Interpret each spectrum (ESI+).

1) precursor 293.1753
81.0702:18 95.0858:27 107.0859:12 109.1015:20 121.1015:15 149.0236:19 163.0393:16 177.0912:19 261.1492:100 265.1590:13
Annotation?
C17H25O4+; most likely C17H24O4 as [M+H]+. No structure assigned. Estimated probability 0.83. Observed at 10.8 min.
Annotated peaks: m/z 81.0702 C6H9+ | m/z 95.0858 C7H11+ | m/z 107.0859 C8H11+ | m/z 109.1015 C8H13+ | m/z 121.1015 C9H13+ | m/z 149.0236 C8H5O3+ | m/z 163.0393 C9H7O3+ | m/z 177.0912 C11H13O2+ | m/z 261.1492 C16H21O3+ (loss of CH4O)

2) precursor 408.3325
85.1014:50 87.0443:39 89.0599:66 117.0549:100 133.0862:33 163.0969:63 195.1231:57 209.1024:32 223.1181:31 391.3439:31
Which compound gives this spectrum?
[M+NH4]+ of C21H42O6; a weak lead is methyl 2-[2-[2-(2-dodecoxyethoxy)ethoxy]ethoxy]acetate, CCCCCCCCCCCCOCCOCCOCCOCC(=O)OC or something close to it. Likely class: Carboxylic acids and derivatives. Estimated probability 0.66. Observed at 11.0 min.
Annotated peaks: m/z 85.1014 C6H13+ | m/z 87.0443 C4H7O2+ | m/z 117.0549 C5H9O3+ | m/z 163.0969 C7H15O4+ | m/z 195.1231 C8H19O5+ | m/z 209.1024 C8H17O6+ | m/z 223.1181 C9H19O6+
Candidates for C21H42O6 [M+NH4]+, with the chance of each: methyl 2-[2-[2-(2-dodecoxyethoxy)ethoxy]ethoxy]acetate, CCCCCCCCCCCCOCCOCCOCCOCC(=O)OC (0.66) | none of these (0.34)

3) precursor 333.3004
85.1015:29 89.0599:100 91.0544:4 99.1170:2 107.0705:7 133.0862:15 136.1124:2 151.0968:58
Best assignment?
[M+H]+ of C19H40O4; a weak lead is 2-[2-(2-tridecoxyethoxy)ethoxy]ethanol, CCCCCCCCCCCCCOCCOCCOCCO or something close to it. Likely class: Organooxygen compounds. Estimated probability 0.62. Observed at 11.0 min.
Annotated peaks: m/z 85.1015 C6H13+ | m/z 91.0544 C7H7+ | m/z 107.0705 C4H11O3+ | m/z 151.0968 C6H15O4+
Candidates for C19H40O4 [M+H]+, with the chance of each: 2-[2-(2-tridecoxyethoxy)ethoxy]ethanol, CCCCCCCCCCCCCOCCOCCOCCO (0.62) | 2-[2-[2-(11-methyldodecoxy)ethoxy]ethoxy]ethanol, CC(C)CCCCCCCCCCOCCOCCOCCO (0.04) | none of these (0.34)

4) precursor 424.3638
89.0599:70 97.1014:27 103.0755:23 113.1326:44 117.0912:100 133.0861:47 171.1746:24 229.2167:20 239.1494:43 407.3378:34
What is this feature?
[M+NH4]+ of C22H46O6; probably Laureth-5, CCCCCCCCCCCCOCCOCCOCCOCCOCCO or a near isomer. Estimated probability 0.80. Observed at 10.8 min.
Annotated peaks: m/z 97.1014 C7H13+ | m/z 103.0755 C5H11O2+ | m/z 113.1326 C8H17+ | m/z 117.0912 C6H13O2+ | m/z 171.1746 C11H23O+ | m/z 229.2167 C14H29O2+ | m/z 239.1494 C10H23O6+ | m/z 407.3378 C22H47O6+ (loss of NH3)
Candidates for C22H46O6 [M+NH4]+, with the chance of each: Laureth-5, CCCCCCCCCCCCOCCOCCOCCOCCOCCO (0.25) | none of these (0.75)

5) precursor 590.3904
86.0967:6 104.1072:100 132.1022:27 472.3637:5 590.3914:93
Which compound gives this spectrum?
Low-mass fragments fit 132.1022 C6H14NO2+, 104.1072 C5H14NO+, 86.0967 C5H12N+. Formula candidates: C30H56NO10+ (96% of fragment height). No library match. Observed at 10.8 min.

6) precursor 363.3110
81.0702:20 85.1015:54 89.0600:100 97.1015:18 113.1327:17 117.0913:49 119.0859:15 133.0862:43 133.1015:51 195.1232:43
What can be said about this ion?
[M+H]+ of C20H42O5; a weak lead is 3,6,9,12-Tetraoxatetracosan-1-ol, CCCCCCCCCCCCOCCOCCOCCOCCO or something close to it. Estimated probability 0.55. Observed at 10.9 min.
Annotated peaks: m/z 81.0702 C6H9+ | m/z 85.1015 C6H13+ | m/z 97.1015 C7H13+ | m/z 113.1327 C8H17+ | m/z 117.0913 C6H13O2+ | m/z 119.0859 C9H11+ | m/z 133.1015 C10H13+ | m/z 195.1232 C8H19O5+
Candidates for C20H42O5 [M+H]+, with the chance of each: 3,6,9,12-Tetraoxatetracosan-1-ol, CCCCCCCCCCCCOCCOCCOCCOCCO (0.28) | 2-[2-[2-[2-(3-methylundecoxy)ethoxy]ethoxy]ethoxy]ethanol, CCCCCCCCC(C)CCOCCOCCOCCOCCO (0.03) | none of these (0.69)

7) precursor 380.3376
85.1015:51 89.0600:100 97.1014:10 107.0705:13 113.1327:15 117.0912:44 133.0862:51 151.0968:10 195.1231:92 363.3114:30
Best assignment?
[M+NH4]+ of C20H42O5; probably 3,6,9,12-Tetraoxatetracosan-1-ol, CCCCCCCCCCCCOCCOCCOCCOCCO or a near isomer. Estimated probability 0.80. Observed at 10.9 min.
Annotated peaks: m/z 85.1015 C6H13+ | m/z 97.1014 C7H13+ | m/z 107.0705 C4H11O3+ | m/z 113.1327 C8H17+ | m/z 117.0912 C6H13O2+ | m/z 151.0968 C6H15O4+ | m/z 195.1231 C8H19O5+ | m/z 363.3114 C20H43O5+ (loss of NH3)
Candidates for C20H42O5 [M+NH4]+, with the chance of each: 3,6,9,12-Tetraoxatetracosan-1-ol, CCCCCCCCCCCCOCCOCCOCCOCCO (0.80) | 2-[2-[2-[2-(3-methylundecoxy)ethoxy]ethoxy]ethoxy]ethanol, CCCCCCCCC(C)CCOCCOCCOCCOCCO (0.06) | none of these (0.14)

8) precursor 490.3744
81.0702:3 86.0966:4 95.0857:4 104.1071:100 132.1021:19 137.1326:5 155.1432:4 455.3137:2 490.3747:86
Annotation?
[M+H]+ of C26H51NO7; probably LDGCC 16:0, CCCCCCCCCCCCCCCC(=O)OCC(O)COC(OCC[N+](C)(C)C)C(=O)[O-] or a near isomer. Estimated probability 0.82. Observed at 10.8 min.
Annotated peaks: m/z 104.1071 C5H14NO+ | m/z 132.1021 C6H14NO2+ | m/z 137.1326 C10H17+ | m/z 155.1432 C10H19O+ | m/z 490.3747 C26H52NO7+ precursor
Candidates for C26H51NO7 [M+H]+, with the chance of each: LDGCC 16:0, CCCCCCCCCCCCCCCC(=O)OCC(O)COC(OCC[N+](C)(C)C)C(=O)[O-] (0.82) | none of these (0.18)

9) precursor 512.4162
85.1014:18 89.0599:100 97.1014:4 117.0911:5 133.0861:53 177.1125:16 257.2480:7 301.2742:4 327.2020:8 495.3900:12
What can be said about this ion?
[M+NH4]+ of C26H54O8; probably Dodecylheptaglycol, CCCCCCCCCCCCOCCOCCOCCOCCOCCOCCOCCO or a near isomer. Estimated probability 0.70. Observed at 10.9 min.
Annotated peaks: m/z 85.1014 C6H13+ | m/z 89.0599 C4H9O2+ | m/z 117.0911 C6H13O2+ | m/z 133.0861 C6H13O3+ | m/z 177.1125 C8H17O4+ | m/z 257.2480 C16H33O2+ | m/z 327.2020 C14H31O8+ | m/z 495.3900 C26H55O8+ (loss of NH3)
Candidates for C26H54O8 [M+NH4]+, with the chance of each: Dodecylheptaglycol, CCCCCCCCCCCCOCCOCCOCCOCCOCCOCCOCCO (0.70) | none of these (0.30)

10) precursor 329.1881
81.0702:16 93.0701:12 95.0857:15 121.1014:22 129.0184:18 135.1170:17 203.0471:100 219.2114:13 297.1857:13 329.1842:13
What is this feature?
C17H30O4P+; most likely C17H29O4P as [M+H]+. No structure assigned. This scan alone may not settle the call. Estimated probability 0.89. Observed at 10.8 min.
Annotated peaks: m/z 81.0702 C6H9+ | m/z 93.0701 C7H9+ | m/z 95.0857 C7H11+ | m/z 121.1014 C9H13+ | m/z 135.1170 C10H15+ | m/z 203.0471 C8H12O4P+ | m/z 219.2114 C16H27+

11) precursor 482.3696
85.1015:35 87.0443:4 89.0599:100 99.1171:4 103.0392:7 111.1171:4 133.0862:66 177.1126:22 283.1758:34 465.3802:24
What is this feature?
C24H52NO8+; most likely C24H48O8 as [M+NH4]+. No structure assigned. Estimated probability 0.82. Observed at 10.9 min.
Annotated peaks: m/z 85.1015 C6H13+ | m/z 87.0443 C4H7O2+ | m/z 89.0599 C4H9O2+ | m/z 99.1171 C7H15+ | m/z 103.0392 C4H7O3+ | m/z 111.1171 C8H15+ | m/z 133.0862 C6H13O3+ | m/z 177.1126 C8H17O4+ | m/z 283.1758 C12H27O7+
Candidates for C24H48O8 [M+NH4]+, with the chance of each: 3,6,9,12,15,18-Hexaoxatriacontanoic acid, CCCCCCCCCCCCOCCOCCOCCOCCOCCOCC(=O)O (0.24) | none of these (0.76)

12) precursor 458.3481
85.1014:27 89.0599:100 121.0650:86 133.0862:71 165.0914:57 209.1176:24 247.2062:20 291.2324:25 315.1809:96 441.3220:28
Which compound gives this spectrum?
[M+NH4]+ of C25H44O6; a weak lead is CCCCCCCCCc1ccc(OCCOCCOCCOCCOCCO)cc1 or something close to it. Estimated probability 0.51. Observed at 10.7 min.
Annotated peaks: m/z 85.1014 C6H13+ | m/z 121.0650 C8H9O+ | m/z 165.0914 C10H13O2+ | m/z 209.1176 C12H17O3+ | m/z 247.2062 C17H27O+ | m/z 315.1809 C16H27O6+ | m/z 441.3220 C25H45O6+ (loss of NH3)
Candidates for C25H44O6 [M+NH4]+, with the chance of each: CCCCCCC(C)(C)c1ccc(OCCOCCOCCOCCOCCO)cc1 (0.28) | CCCCCCCCCc1ccc(OCCOCCOCCOCCOCCO)cc1 (0.14) | none of these (0.58)

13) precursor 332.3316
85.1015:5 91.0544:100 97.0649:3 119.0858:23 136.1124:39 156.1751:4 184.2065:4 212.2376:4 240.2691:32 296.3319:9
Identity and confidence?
Formula candidates: C23H42N+ (89% of fragment height). Under C23H42N+: assigned ions: 240.2691 C16H34N+, 136.1124 C9H14N+, 119.0858 C9H11+, 91.0544 C7H7+, 85.1015 C6H13+. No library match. Observed at 10.8 min.

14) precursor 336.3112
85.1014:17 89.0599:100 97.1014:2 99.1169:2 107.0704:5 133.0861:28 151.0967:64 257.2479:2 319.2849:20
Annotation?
[M+NH4]+ of C18H38O4; probably Triethylene Glycol Monododecyl Ether, CCCCCCCCCCCCOCCOCCOCCO or a near isomer. Estimated probability 0.72. Observed at 10.9 min.
Annotated peaks: m/z 85.1014 C6H13+ | m/z 107.0704 C4H11O3+ | m/z 151.0967 C6H15O4+ | m/z 319.2849 C18H39O4+ (loss of NH3)
Candidates for C18H38O4 [M+NH4]+, with the chance of each: Triethylene Glycol Monododecyl Ether, CCCCCCCCCCCCOCCOCCOCCO (0.72) | 2-[2-[2-(10-methylundecoxy)ethoxy]ethoxy]ethanol, CC(C)CCCCCCCCCOCCOCCOCCO (0.06) | 2-[2-[2-(3-methylundecoxy)ethoxy]ethoxy]ethanol, CCCCCCCCC(C)CCOCCOCCOCCO (0.05) | 2-[2-[2-(9-methylundecoxy)ethoxy]ethoxy]ethanol, CCC(C)CCCCCCCCOCCOCCOCCO (0.04) | 2-[2-[2-(5-methylundecoxy)ethoxy]ethoxy]ethanol, CCCCCCC(C)CCCCOCCOCCOCCO (0.03) | none of these (0.10)

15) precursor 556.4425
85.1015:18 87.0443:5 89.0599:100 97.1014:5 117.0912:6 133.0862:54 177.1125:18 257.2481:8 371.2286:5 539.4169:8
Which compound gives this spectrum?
[M+NH4]+ of C28H58O9; a weak lead is Octaethylene glycol monododecyl ether, CCCCCCCCCCCCOCCOCCOCCOCCOCCOCCOCCOCCO or something close to it. Estimated probability 0.58. Observed at 10.9 min.
Annotated peaks: m/z 85.1015 C6H13+ | m/z 87.0443 C4H7O2+ | m/z 89.0599 C4H9O2+ | m/z 97.1014 C7H13+ | m/z 117.0912 C6H13O2+ | m/z 133.0862 C6H13O3+ | m/z 177.1125 C8H17O4+ | m/z 257.2481 C16H33O2+ | m/z 371.2286 C16H35O9+ | m/z 539.4169 C28H59O9+ (loss of NH3)
Candidates for C28H58O9 [M+NH4]+, with the chance of each: Octaethylene glycol monododecyl ether, CCCCCCCCCCCCOCCOCCOCCOCCOCCOCCOCCOCCO (0.58) | none of these (0.42)

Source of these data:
Source given for the study: environmental samples
Instrument: Q Exactive
Material: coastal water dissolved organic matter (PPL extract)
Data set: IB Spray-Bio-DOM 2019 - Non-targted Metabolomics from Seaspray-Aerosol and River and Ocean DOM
